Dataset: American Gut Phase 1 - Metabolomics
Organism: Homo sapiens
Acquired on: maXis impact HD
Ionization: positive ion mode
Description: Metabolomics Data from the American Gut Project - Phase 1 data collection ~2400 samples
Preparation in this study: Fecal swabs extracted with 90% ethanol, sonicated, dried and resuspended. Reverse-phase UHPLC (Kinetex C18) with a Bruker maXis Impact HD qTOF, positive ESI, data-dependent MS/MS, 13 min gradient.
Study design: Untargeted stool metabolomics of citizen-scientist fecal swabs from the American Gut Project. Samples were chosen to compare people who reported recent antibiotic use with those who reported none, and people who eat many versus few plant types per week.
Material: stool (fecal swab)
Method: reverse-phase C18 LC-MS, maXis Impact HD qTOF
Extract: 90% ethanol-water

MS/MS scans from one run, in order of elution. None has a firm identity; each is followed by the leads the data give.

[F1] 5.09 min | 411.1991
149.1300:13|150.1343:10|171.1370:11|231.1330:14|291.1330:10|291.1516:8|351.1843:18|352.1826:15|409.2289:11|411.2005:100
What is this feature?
Best ion formula, uncertain: C19H32NaO8+.

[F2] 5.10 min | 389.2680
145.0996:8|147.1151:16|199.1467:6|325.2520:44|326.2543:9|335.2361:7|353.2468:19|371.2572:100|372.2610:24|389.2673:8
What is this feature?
[M+H]+ of C24H36O4; a weak lead is 3,12-Diketocholanic acid, CC(CCC(=O)O)C1CCC2C3CCC4CC(=O)CCC4(C)C3CC(=O)C12C or something close to it. Likely class: Steroids and steroid derivatives.
Peak formulas, by exact mass: 389.2673: precursor | 371.2572: C24H35O3+ loss of H2O | 335.2361: C24H31O+ loss of 3 H2O | 199.1467: C15H19+ loss of C9H18O4 | 147.1151: C11H15+ | 145.0996: C11H13+
Candidates for C24H36O4 [M+H]+, with the chance of each: 32% 3,12-Diketocholanic acid, CC(CCC(=O)O)C1CCC2C3CCC4CC(=O)CCC4(C)C3CC(=O)C12C | 5% 7,12-Dioxo-5beta-cholan-24-oic acid, CC(CCC(=O)O)C1CCC2C3C(=O)CC4CCCCC4(C)C3CC(=O)C12C | 63% other

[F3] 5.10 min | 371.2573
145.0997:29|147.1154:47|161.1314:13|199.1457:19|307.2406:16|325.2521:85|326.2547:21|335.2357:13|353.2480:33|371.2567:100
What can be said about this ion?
The ion is C24H35O3+. Likely class: Steroids and steroid derivatives.
Peak formulas, by exact mass: 371.2567: precursor | 335.2357: C24H31O+ loss of 2 H2O | 307.2406: C23H31+ loss of CH2O2 + H2O | 199.1457: C15H19+ loss of C9H16O3 | 161.1314: C12H17+ | 147.1154: C11H15+ | 145.0997: C11H13+

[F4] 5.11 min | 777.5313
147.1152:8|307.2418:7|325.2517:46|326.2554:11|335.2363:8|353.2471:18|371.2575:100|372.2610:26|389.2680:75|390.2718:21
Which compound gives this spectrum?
Best ion formula, uncertain: C48H73O8+. This scan alone may not settle the call.

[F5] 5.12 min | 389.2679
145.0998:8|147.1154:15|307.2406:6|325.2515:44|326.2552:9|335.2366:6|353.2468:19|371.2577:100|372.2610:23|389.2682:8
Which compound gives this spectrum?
The ion is C24H37O4+.

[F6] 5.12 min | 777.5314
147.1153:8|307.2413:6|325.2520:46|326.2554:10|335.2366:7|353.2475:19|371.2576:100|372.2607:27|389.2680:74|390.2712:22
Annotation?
Best ion formula, uncertain: C48H73O8+. This scan alone may not settle the call.

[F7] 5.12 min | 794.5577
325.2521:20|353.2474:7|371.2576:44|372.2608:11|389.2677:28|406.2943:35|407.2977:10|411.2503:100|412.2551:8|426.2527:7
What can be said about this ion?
Best ion formula, uncertain: C48H76NO8+. Another ion of the same compound would help confirm this.
Peak formulas, by exact mass: 411.2503: C26H35O4+ | 406.2943: C24H40NO4+ | 371.2576: C27H33N+•

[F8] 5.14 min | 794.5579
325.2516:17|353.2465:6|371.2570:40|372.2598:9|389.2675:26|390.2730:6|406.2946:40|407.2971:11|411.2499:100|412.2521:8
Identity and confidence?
Best ion formula, uncertain: C48H76NO8+. Another ion of the same compound would help confirm this.
Peak formulas, by exact mass: 411.2499: C26H35O4+ | 353.2465: C24H33O2+ | 325.2516: C23H33O+

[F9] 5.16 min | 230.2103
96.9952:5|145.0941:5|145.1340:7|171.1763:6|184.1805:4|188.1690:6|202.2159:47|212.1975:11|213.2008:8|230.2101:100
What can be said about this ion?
The ion is C13H28NO2+. This scan alone may not settle the call.

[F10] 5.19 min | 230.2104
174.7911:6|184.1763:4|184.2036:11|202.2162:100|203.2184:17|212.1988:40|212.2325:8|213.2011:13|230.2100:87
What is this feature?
The ion is C13H28NO2+. This scan alone may not settle the call.

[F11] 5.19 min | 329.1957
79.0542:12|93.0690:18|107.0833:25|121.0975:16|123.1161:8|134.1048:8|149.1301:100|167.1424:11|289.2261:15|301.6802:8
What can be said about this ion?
The ion is C17H29O6+. This scan alone may not settle the call. Much of the strong signal is not assigned to this ion.

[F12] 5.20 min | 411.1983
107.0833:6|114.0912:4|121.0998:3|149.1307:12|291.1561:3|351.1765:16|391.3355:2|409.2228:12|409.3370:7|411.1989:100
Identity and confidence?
Fragments with one fitting formula: 149.1307 C11H17+, 121.0998 C9H13+, 114.0912 C6H12NO+.

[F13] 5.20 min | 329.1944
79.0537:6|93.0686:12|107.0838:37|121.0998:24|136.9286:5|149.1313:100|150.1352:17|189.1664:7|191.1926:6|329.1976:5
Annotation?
Likely formula C17H28O6 ([M+H]+, ion C17H29O6+). This scan alone may not settle the call.
Peak formulas, by exact mass: 149.1313: C11H17+ loss of C6H12O6 | 121.0998: C9H13+ | 107.0838: C8H11+ | 93.0686: C7H9+ | 79.0537: C6H7+

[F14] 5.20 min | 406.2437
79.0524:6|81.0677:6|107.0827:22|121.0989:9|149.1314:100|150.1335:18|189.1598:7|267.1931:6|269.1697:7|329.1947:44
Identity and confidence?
Best ion formula, uncertain: C19H36NO8+. This scan alone may not settle the call.
Peak formulas, by exact mass: 329.1947: C17H29O6+ loss of C2H7NO2 | 267.1931: C16H27O3+ loss of C3H9NO5 | 149.1314: C11H17+

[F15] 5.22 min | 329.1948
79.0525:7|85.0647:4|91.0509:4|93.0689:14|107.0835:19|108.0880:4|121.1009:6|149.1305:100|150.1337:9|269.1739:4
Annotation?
The ion is C17H29O6+. This scan alone may not settle the call.
Peak formulas, by exact mass: 149.1305: C11H17+ loss of C6H12O6 | 121.1009: C9H13+ | 93.0689: C7H9+ | 85.0647: C5H9O+

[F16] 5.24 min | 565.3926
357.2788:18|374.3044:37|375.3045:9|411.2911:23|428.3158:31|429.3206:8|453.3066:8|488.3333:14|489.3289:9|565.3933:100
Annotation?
No confident match or formula.

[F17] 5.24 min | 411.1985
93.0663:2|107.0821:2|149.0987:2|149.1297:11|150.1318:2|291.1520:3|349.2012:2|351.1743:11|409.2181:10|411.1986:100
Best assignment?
Neutral losses: C2H4O2 to 351.1743.

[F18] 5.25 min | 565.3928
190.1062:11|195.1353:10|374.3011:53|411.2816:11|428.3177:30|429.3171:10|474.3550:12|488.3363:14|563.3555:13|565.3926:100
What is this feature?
No annotation.

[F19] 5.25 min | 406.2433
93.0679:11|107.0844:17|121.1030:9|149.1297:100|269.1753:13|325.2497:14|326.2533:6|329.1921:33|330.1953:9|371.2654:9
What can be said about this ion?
Best ion formula, uncertain: C19H36NO8+. This scan alone may not settle the call. Much of the strong signal is not assigned to this ion.

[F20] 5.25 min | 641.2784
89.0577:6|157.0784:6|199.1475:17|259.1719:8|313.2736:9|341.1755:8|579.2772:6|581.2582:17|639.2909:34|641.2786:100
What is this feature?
Unassigned.

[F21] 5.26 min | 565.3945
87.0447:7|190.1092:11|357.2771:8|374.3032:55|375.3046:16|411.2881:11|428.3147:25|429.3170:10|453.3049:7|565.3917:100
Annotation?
Unknown.

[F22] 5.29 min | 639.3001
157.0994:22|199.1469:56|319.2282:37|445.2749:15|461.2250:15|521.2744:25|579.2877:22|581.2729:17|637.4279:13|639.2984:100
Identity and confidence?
Fragments with one fitting formula: 157.0994 C12H13+.

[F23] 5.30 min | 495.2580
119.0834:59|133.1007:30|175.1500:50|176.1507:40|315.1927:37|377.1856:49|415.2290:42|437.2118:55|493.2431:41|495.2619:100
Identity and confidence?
Neutral losses: C6H12O6 to 315.1927. Fragments with one fitting formula: 133.1007 C10H13+.

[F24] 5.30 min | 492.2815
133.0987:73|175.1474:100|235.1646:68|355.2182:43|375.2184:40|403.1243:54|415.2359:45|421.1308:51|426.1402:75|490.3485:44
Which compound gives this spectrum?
Best ion formula, uncertain: C23H42NO10+. This scan alone may not settle the call. Much of the strong signal is not assigned to this ion.

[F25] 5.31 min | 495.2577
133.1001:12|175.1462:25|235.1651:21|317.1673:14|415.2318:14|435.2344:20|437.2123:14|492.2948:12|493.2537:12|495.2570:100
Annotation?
Neutral losses: C2H4O2 to 435.2344. Fragments with one fitting formula: 133.1001 C10H13+.

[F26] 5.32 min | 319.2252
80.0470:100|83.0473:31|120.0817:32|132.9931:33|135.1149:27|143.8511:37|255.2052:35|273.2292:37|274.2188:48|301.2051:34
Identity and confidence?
Fragments with one fitting formula: 135.1149 C10H15+.

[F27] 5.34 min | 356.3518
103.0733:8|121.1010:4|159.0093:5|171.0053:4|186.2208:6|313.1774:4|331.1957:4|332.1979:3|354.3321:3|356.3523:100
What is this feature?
Fragments with one fitting formula: 121.1010 C9H13+.

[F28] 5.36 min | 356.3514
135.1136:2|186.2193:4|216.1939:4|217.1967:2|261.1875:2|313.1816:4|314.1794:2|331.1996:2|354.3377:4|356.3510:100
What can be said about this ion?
Best ion formula, uncertain: C22H46NO2+.

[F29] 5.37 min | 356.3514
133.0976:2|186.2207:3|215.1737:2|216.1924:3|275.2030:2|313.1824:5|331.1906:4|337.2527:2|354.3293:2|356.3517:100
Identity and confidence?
Best ion formula, uncertain: C22H46NO2+.

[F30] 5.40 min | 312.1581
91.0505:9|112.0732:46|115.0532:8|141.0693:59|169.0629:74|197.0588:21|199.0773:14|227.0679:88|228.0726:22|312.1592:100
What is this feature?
Fragments with one fitting formula: 141.0693 C11H9+, 115.0532 C9H7+.
